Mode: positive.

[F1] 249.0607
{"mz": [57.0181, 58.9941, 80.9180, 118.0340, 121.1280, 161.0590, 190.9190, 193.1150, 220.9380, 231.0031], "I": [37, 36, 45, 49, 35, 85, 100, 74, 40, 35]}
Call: Unassigned. RT 7.1 min.

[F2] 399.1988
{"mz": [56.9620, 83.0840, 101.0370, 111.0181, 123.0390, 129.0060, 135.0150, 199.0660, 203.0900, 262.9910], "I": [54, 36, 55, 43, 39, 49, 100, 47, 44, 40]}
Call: No confident match or formula. RT 7.1 min.

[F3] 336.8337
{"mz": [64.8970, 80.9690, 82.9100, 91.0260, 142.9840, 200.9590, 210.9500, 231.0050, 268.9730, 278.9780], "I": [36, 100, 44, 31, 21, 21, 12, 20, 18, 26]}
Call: Likely inorganic or metal-containing ion. Confidence 0.65. RT 7.1 min.

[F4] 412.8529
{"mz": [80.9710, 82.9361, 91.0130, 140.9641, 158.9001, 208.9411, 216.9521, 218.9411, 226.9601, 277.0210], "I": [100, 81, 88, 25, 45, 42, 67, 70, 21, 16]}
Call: Likely inorganic or metal-containing ion. Confidence 0.65. RT 7.1 min.

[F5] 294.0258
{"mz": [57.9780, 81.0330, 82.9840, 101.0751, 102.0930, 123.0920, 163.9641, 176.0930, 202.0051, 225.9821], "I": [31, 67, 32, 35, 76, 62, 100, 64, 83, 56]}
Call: Not annotated. RT 7.1 min.

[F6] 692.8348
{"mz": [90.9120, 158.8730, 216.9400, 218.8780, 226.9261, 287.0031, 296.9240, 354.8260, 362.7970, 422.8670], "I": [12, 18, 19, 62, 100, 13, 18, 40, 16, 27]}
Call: Likely inorganic or metal-containing ion. Confidence 0.65. RT 7.1 min.

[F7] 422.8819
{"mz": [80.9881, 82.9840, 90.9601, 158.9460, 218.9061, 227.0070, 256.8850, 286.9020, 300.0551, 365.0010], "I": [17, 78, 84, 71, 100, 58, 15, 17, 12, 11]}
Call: Likely inorganic or metal-containing ion. Confidence 0.65. RT 7.2 min.

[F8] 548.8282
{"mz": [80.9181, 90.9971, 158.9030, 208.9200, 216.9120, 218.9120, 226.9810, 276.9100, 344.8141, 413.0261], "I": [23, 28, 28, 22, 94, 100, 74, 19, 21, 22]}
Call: Likely inorganic or metal-containing ion. Confidence 0.65. RT 7.2 min.

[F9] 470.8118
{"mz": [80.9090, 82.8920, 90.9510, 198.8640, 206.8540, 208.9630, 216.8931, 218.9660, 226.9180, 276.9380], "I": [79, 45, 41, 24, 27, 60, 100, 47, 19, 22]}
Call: Likely inorganic or metal-containing ion. Confidence 0.65. RT 7.2 min.

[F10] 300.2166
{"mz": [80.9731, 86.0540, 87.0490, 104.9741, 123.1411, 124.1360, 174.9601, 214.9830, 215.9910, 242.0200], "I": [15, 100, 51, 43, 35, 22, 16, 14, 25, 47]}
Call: Ion formula probably C16H30NO4+. A better scan would help confirm this. Much of the strong signal is not assigned to this ion. RT 7.2 min.

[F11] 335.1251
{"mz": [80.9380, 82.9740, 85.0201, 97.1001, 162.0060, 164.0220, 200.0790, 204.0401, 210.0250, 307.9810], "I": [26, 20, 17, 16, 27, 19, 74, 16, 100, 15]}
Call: Ion formula probably C19H20NaO4+. Much of the strong signal is not assigned to this ion. RT 7.2 min.

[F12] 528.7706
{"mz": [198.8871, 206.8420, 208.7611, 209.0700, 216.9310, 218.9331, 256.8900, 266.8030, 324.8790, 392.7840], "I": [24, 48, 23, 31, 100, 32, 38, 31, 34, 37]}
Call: Likely inorganic or metal-containing ion. Confidence 0.65. RT 7.2 min.

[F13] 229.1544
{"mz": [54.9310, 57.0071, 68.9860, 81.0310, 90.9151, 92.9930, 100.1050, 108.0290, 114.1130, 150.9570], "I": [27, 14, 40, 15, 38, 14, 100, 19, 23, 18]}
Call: Ion formula probably C11H21N2O3+. A better scan would help confirm this. RT 7.2 min.

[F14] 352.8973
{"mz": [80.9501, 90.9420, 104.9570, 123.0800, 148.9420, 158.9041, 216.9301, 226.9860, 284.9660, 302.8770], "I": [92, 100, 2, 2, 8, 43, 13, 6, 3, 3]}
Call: Likely inorganic or metal-containing ion. Confidence 0.65. RT 7.2 min.

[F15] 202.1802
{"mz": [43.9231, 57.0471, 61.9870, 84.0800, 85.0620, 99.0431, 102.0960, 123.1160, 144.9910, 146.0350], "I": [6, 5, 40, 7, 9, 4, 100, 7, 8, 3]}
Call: Composition C11H24NO2+; not identified further. A better scan would help confirm this. Much of the strong signal is not assigned to this ion. RT 7.2 min.

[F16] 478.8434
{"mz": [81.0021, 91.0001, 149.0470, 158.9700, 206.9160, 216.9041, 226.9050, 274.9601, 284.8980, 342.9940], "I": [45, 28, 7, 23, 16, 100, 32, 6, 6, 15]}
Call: Likely inorganic or metal-containing ion. Confidence 0.65. RT 7.2 min.

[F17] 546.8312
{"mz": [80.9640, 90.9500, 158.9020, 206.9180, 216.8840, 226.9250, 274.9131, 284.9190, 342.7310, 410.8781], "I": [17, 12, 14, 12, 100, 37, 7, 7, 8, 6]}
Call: Likely inorganic or metal-containing ion. Confidence 0.65. RT 7.2 min.

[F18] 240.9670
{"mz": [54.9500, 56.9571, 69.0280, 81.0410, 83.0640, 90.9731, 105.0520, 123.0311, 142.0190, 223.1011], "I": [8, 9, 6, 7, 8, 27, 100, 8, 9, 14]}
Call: Reads as salt cluster ion (C4H3O4F3Na3+). A better scan would help confirm this. Confidence 0.95. RT 7.2 min.

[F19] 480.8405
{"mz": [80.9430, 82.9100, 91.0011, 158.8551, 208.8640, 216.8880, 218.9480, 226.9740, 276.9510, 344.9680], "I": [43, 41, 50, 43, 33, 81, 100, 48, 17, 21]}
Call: Likely inorganic or metal-containing ion. Confidence 0.65. RT 7.2 min.

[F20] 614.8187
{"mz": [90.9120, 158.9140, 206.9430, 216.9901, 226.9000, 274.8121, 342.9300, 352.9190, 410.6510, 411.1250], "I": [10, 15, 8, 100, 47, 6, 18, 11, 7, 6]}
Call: Likely inorganic or metal-containing ion. Confidence 0.65. RT 7.2 min.

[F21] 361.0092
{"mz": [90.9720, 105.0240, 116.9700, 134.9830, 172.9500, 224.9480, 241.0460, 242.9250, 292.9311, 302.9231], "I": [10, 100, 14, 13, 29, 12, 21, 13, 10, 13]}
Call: Likely inorganic or metal-containing ion. A better scan would help confirm this. Confidence 0.78. RT 7.2 min.

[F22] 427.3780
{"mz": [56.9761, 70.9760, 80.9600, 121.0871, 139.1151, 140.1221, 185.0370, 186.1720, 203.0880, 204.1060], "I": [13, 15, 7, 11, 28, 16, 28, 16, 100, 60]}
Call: Ion formula probably C26H51O4+. Much of the strong signal is not assigned to this ion. RT 7.2 min.

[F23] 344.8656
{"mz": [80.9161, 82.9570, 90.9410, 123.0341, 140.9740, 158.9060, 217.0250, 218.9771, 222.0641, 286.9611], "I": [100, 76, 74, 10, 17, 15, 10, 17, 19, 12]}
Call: Likely inorganic or metal-containing ion. Confidence 0.65. RT 7.2 min.

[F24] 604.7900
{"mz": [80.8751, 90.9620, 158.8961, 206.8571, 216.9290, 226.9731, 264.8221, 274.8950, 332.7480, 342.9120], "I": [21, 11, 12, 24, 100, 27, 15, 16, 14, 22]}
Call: Likely inorganic or metal-containing ion. Confidence 0.65. RT 7.2 min.

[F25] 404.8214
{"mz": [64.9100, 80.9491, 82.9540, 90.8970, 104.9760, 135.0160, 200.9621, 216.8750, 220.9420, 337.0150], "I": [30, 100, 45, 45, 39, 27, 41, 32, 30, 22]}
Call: Likely inorganic or metal-containing ion. Confidence 0.65. RT 7.2 min.

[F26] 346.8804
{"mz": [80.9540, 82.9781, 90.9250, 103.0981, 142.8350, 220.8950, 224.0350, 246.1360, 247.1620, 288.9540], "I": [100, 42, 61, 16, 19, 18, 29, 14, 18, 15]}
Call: Likely inorganic or metal-containing ion. Confidence 0.65. RT 7.2 min.

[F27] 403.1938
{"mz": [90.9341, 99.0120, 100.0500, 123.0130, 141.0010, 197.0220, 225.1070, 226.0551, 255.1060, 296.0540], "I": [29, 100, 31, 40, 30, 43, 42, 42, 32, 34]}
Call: Unassigned. RT 7.2 min.

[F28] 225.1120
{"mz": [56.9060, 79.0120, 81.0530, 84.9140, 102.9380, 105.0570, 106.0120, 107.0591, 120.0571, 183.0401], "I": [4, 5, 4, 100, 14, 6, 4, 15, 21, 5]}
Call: Composition C12H17O4+; not identified further. A better scan would help confirm this. Much of the strong signal is not assigned to this ion. RT 7.2 min.

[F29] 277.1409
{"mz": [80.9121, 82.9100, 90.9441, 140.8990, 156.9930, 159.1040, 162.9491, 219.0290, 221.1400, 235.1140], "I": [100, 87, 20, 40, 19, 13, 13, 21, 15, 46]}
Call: Ion formula probably C14H22NaO4+. Another ion of the same compound would help confirm this. Much of the strong signal is not assigned to this ion. RT 7.2 min.

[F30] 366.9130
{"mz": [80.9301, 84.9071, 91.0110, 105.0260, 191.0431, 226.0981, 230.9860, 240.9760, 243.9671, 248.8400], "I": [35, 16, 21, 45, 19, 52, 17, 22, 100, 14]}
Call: Likely inorganic or metal-containing ion. Confidence 0.65. RT 7.2 min.

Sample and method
Species: Homo sapiens
Mass spectrometer: Orbitrap Eclipse
Preparation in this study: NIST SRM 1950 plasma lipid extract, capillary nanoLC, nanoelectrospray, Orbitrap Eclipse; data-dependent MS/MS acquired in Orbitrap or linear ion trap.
Method: MS/MS in quadrupole linear ion trap
Material: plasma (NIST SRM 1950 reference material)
Data set: Maximizing MS/MS Acquisition for Lipidomics Using Capillary Separation and Orbitrap Tribrid Mass Spectrometer
Tags: lipidomics, nanoLC, tribrid instrument
